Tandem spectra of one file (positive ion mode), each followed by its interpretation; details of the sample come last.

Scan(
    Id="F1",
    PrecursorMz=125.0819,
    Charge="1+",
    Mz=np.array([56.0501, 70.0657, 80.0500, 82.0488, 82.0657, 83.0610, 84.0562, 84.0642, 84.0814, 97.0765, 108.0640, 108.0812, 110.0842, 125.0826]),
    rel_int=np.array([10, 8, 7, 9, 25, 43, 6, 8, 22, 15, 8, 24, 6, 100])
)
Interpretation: Low-mass fragments fit 97.0765 C5H9N2+, 83.0610 C4H7N2+, 82.0657 C5H8N+, 80.0500 C5H6N+, 70.0657 C4H8N+, 56.0501 C3H6N+. Commonly read as 70.0657 (proline immonium), though other structures fit. Elutes at 18.5 min.

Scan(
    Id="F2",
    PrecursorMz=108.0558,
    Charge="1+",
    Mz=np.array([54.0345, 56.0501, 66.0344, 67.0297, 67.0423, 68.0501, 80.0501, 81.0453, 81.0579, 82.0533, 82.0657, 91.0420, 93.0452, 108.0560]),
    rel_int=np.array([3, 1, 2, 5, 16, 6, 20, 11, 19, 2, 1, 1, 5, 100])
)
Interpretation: C5H6N3+; most likely C5H5N3 as [M+H]+. No structure assigned. Elutes at 18.5 min.

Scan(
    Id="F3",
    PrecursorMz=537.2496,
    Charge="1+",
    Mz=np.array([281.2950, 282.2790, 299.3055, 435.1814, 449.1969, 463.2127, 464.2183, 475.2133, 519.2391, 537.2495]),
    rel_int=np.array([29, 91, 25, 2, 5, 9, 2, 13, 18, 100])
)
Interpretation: Mass differences fit H2O to 519.2391. Tentative formulas, best first: C23H41N2O10S+ 0.12. Elutes at 18.5 min.

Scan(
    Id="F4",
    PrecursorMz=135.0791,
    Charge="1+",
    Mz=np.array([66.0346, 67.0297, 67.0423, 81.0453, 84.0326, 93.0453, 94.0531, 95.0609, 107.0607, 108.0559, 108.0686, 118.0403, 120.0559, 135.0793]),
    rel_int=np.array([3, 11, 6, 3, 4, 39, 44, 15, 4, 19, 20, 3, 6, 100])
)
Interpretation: Mass differences fit HCN to 108.0686. Low-mass fragments fit 120.0559 C6H6N3+, 108.0559 C5H6N3+, 107.0607 C6H7N2+, 95.0609 C5H7N2+, 93.0453 C5H5N2+, 81.0453 C4H5N2+, 67.0297 C3H3N2+, 66.0346 C4H4N+. Elutes at 18.5 min.

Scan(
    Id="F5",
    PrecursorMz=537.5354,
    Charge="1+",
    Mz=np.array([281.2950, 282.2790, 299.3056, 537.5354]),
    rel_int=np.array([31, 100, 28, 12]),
    label=["C18H37N2+", "C18H36NO+", "C18H39N2O+", "C34H69N2O2+ precursor"]
)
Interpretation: Likely N-[2-(hexadecanoylamino)ethyl]hexadecanamide, CCCCCCCCCCCCCCCC(=O)NCCNC(=O)CCCCCCCCCCCCCCC or a close isomer (C34H68N2O2, [M+H]+). Elutes at 18.6 min.
Possible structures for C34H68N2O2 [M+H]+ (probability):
N-[2-(hexadecanoylamino)ethyl]hexadecanamide, CCCCCCCCCCCCCCCC(=O)NCCNC(=O)CCCCCCCCCCCCCCC, p=73%
2-hexyl-N-[2-(2-hexyldecanoylamino)ethyl]decanamide, CCCCCCCCC(CCCCCC)C(=O)NCCNC(=O)C(CCCCCC)CCCCCCCC, p=4%
none of these, p=23%

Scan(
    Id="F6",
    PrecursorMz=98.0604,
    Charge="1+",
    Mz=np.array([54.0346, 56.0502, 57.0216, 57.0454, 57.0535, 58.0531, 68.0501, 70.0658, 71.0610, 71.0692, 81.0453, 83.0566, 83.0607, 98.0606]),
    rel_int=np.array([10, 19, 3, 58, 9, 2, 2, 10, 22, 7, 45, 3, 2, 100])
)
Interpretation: Mass differences fit CO to 70.0658, C2H2O to 56.0502. Low-mass fragments fit 70.0658 C4H8N+, 57.0454 C2H5N2+, 56.0502 C3H6N+, 54.0346 C3H4N+. Commonly read as 70.0658 (proline immonium), though other structures fit. Elutes at 18.6 min.

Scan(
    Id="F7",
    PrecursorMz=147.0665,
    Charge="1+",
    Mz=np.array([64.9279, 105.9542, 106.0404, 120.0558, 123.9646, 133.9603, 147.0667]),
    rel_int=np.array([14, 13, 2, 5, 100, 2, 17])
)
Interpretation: Composition C7H7N4+; not identified further. Possibly formed in the source. Some main peaks are unassigned, so the spectrum may be mixed. Elutes at 18.5 min.

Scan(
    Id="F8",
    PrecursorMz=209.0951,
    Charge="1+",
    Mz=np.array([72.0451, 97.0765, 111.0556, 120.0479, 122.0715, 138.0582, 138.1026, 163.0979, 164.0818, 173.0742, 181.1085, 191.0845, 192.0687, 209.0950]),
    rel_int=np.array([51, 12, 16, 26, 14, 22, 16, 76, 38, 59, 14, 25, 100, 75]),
    label=["C3H6NO+", "C5H9N2+", "C5H7N2O+ loss of C2H10O2S", "C4H10NOS+ loss of C3H7NO2", "", "C4H12NO2S+ loss of C3H5NO", "", "", "", "C7H13N2OS+ loss of 2 H2O", "", "C7H15N2O2S+ loss of H2O", "C7H14NO3S+ loss of NH3", "C7H17N2O3S+ precursor"]
)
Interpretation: Tentative composition C7H17N2O3S+. This spectrum alone may not be enough to confirm it. Elutes at 18.6 min.

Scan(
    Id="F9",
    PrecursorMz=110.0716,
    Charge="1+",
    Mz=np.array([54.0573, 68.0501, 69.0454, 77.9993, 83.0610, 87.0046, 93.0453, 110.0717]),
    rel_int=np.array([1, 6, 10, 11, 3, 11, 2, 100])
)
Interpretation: Composition C5H8N3+; not identified further. Elutes at 18.6 min.

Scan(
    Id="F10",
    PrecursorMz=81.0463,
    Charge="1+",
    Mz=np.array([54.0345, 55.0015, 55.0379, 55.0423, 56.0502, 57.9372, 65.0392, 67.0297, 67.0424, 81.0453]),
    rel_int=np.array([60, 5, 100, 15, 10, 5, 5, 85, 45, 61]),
    label=["C3H4N+ loss of HCN", "", "", "", "", "", "", "C3H3N2+ loss of CH2", "", "C4H5N2+ precursor"]
)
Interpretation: C4H5N2+; most likely C4H4N2 as [M+H]+. No structure assigned. Elutes at 18.5 min.
Possible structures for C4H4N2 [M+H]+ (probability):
Pyrazine, c1cnccn1, p=30%
Pyrimidine, c1cncnc1, p=9%
Pyridazine, c1ccnnc1, p=3%
none of these, p=58%

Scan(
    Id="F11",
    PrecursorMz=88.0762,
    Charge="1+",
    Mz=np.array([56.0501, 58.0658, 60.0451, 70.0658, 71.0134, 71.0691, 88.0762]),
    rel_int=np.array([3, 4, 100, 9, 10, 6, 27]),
    label=["", "", "C2H6NO+ loss of C2H4", "C4H8N+ loss of H2O", "", "", "C4H10NO+ precursor"]
)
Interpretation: C4H10NO+; most likely C4H9NO as [M+H]+. No structure assigned. Elutes at 18.5 min.
Possible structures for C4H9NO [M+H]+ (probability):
N-ethylacetamide, CCNC(C)=O, p=27%
Butyramide, CCCC(N)=O, p=8%
none of these, p=65%

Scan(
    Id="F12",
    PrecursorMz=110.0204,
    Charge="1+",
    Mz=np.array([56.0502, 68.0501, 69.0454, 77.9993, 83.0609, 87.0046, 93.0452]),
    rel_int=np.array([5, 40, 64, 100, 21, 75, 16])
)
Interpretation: Unknown. Elutes at 18.5 min.

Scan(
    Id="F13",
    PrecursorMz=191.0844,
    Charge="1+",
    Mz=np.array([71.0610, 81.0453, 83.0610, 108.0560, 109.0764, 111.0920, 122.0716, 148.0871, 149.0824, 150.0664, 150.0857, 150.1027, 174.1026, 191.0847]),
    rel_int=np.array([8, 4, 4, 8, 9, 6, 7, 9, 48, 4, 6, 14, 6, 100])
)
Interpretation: Low-mass fragments fit 111.0920 C6H11N2+, 83.0610 C4H7N2+, 71.0610 C3H7N2+. Elutes at 18.6 min.

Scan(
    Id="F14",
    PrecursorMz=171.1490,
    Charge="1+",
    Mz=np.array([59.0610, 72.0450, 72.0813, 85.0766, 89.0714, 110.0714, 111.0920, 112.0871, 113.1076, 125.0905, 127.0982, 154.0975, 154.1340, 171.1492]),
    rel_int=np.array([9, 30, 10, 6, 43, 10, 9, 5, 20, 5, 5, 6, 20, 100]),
    label=["C2H7N2+", "C3H6NO+ loss of C6H13N", "C4H10N+ loss of C5H9NO", "C4H9N2+ loss of C5H10O", "C3H9N2O+ loss of C6H10", "", "C6H11N2+ loss of C3H8O", "", "C6H13N2+ loss of C3H6O", "", "", "", "", "C9H19N2O+ precursor"]
)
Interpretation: [M+H]+ of C9H18N2O; best candidate, uncertain: 3-Cyclohexyl-1,1-dimethylurea, CN(C)C(=O)NC1CCCCC1. Elutes at 18.5 min.
Possible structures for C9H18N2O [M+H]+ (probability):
3-Cyclohexyl-1,1-dimethylurea, CN(C)C(=O)NC1CCCCC1, p=65%
none of these, p=35%

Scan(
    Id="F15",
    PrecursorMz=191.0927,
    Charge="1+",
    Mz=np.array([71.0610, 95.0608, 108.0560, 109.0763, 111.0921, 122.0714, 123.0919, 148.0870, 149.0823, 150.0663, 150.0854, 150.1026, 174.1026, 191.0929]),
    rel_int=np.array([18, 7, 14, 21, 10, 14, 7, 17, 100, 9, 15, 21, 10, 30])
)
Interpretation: Mass differences fit C2H2O to 149.0823, HNCO to 148.0870. Tentative formulas, best first: C9H11N4O+ 0.89. The first would be C9H10N4O as [M+H]+. Under C9H11N4O+: fragments: 150.0663 C7H8N3O+, 149.0823 C7H9N4+, 148.0870 C8H10N3+, 123.0919 C7H11N2+, 122.0714 C6H8N3+, 109.0763 C6H9N2+, 108.0560 C5H6N3+, 95.0608 C5H7N2+, 71.0610 C3H7N2+. Elutes at 18.6 min.

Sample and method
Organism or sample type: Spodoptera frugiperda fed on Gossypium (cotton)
Instrument: Q Exactive
Preparation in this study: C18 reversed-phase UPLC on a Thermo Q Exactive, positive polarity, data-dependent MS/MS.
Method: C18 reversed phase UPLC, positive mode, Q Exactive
Material: larval midgut content
Project: Massive Cotton pos gutcontent faeces
Repository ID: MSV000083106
